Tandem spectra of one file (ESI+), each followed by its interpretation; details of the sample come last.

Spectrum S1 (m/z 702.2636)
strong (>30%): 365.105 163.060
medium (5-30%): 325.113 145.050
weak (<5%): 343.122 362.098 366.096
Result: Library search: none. Ranked ion formulas (unconfirmed): C31H44NO17+ 0.40. Observed at 57 s.

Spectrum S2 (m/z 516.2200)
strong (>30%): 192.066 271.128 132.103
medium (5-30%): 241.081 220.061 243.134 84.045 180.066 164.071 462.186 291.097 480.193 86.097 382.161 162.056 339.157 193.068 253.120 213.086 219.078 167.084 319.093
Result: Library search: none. Formula: undetermined. Losses from the precursor: 3 H2O to 462.186. By mass alone: 132.103 C6H14NO2+, 86.097 C5H12N+, 84.045 C4H6NO+. Commonly read as 84.045 (glutamate or glutamine fragment), though other structures fit. Observed at 184 s.

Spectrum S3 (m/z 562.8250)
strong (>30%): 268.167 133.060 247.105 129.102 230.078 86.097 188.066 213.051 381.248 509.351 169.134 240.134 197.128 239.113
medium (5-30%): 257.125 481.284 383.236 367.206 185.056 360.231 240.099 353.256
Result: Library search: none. Formula: undetermined. By mass alone: 169.134 C9H17N2O+, 86.097 C5H12N+. Commonly read as 86.097 (leucine or isoleucine immonium), though other structures fit. Observed at 199 s.

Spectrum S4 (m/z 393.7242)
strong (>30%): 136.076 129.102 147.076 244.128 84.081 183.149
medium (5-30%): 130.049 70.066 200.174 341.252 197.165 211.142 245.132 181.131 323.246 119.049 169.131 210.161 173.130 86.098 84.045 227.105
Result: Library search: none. Formula: undetermined. By mass alone: 147.076 C5H11N2O3+, 136.076 C8H10NO+, 130.049 C5H8NO3+, 84.081 C5H10N+, 84.045 C4H6NO+, 70.066 C4H8N+. Commonly read as 136.076 (tyrosine immonium), 84.081 (lysine or pipecolate immonium), 70.066 (proline immonium), though other structures fit. Observed at 201 s.

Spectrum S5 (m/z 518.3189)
strong (>30%): 185.165 [C10H21N2O+] 173.129 [C8H17N2O2+] 201.123 [C9H17N2O3+] 213.161 [C11H21N2O2+] 282.182 300.193
medium (5-30%): 86.097 [C5H12N+] 214.163 174.130 217.119 [C9H17N2O4+] 274.123 288.157 219.134 [C9H19N2O4+] 110.071 [C5H8N3+] 516.728 181.096 [C9H13N2O2+] 84.044 [C4H6NO+] 72.083 215.139 [C10H19N2O3+] 397.164 199.107 [C9H15N2O3+] 186.167
Result: Best ion formula, uncertain: C23H44N5O8+. Observed at 211 s.

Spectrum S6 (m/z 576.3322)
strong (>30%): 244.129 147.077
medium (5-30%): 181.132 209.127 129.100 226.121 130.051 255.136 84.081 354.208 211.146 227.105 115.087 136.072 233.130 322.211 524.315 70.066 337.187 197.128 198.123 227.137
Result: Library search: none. Formula: undetermined. By mass alone: 130.051 C5H8NO3+, 115.087 C5H11N2O+, 84.081 C5H10N+, 70.066 C4H8N+. Commonly read as 84.081 (lysine or pipecolate immonium), though other structures fit. Observed at 215 s.

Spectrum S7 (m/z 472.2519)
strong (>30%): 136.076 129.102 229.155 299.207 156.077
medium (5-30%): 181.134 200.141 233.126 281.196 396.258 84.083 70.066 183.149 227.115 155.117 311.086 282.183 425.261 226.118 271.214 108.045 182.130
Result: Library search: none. Formula: undetermined. By mass alone: 108.045 C6H6NO+, 70.066 C4H8N+. Commonly read as 70.066 (proline immonium), though other structures fit. Observed at 216 s.

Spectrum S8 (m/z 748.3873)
strong (>30%): 328.223 292.130 197.129 [C10H17N2O2+] 136.075 [C8H10NO+] 169.133 [C9H17N2O+] 421.172
medium (5-30%): 181.097 [C9H13N2O2+] 457.265 329.227 748.387 [precursor] 231.170 [C11H23N2O3+] 275.102 [C14H15N2O4+] 617.294 293.132 422.175 280.166 [C14H22N3O3+] 439.253 258.108 209.092 [C10H13N2O3+] 458.266 404.145 264.134 [C13H18N3O3+]
Result: Tentatively CC(C)CC(NC(=O)C(NC(=O)C1CCCN1C(=O)C(CCC(=O)O)NC(=O)C(CCC(N)=O)NC(=O)C(N)Cc1ccc(O)cc1)C(C)C)C(=O)O or a related isomer (C35H53N7O11, [M+H]+). Observed at 225 s.
Ranked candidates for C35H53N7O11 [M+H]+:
- 0.52 CC(C)CC(NC(=O)C(NC(=O)C1CCCN1C(=O)C(CCC(=O)O)NC(=O)C(CCC(N)=O)NC(=O)C(N)Cc1ccc(O)cc1)C(C)C)C(=O)O
- 0.48 something else

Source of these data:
Source given for the study: food metagenome
MS platform: maXis
Preparation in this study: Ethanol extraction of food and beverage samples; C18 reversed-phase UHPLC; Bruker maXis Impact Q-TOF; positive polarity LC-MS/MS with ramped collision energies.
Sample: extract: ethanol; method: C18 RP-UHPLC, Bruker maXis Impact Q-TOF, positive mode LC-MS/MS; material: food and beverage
Project: Global Foodomics dataset 3500
